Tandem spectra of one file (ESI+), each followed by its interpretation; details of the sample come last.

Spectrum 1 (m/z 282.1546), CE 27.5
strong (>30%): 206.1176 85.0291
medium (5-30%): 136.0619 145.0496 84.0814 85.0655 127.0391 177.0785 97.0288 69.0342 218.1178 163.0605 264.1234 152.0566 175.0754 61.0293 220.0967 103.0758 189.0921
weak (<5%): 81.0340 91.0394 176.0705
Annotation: By mass alone: 163.0605 C6H11O5+, 136.0619 C5H6N5+, 103.0758 C5H11O2+, 97.0288 C5H5O2+, 85.0655 C5H9O+, 85.0291 C4H5O2+, 84.0814 C5H10N+, 69.0342 C4H5O+. No confident formula. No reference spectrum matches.

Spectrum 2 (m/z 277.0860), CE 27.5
strong (>30%): 259.0756 [C18H11O2+ loss of H2O] 231.0800
medium (5-30%): 215.0857 [C17H11+ loss of CH2O3] 202.0777 [C16H10+•] 203.0858 [C16H11+ loss of C2H2O3] 235.1697 93.0705
weak (<5%): 205.1012 [C16H13+ loss of C2O3] 79.0551 [C6H7+]
Annotation: Tentative composition C18H13O3+.

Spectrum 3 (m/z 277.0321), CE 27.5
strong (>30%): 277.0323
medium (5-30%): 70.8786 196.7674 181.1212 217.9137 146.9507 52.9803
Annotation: Tentative composition C6H14O10P+.

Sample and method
Organism listed for the study: Musa balbisiana
Mass spectrometer: Q Exactive
Title: Reference metabolome of Musa balbisiana, several tissues, redundant spectra removed
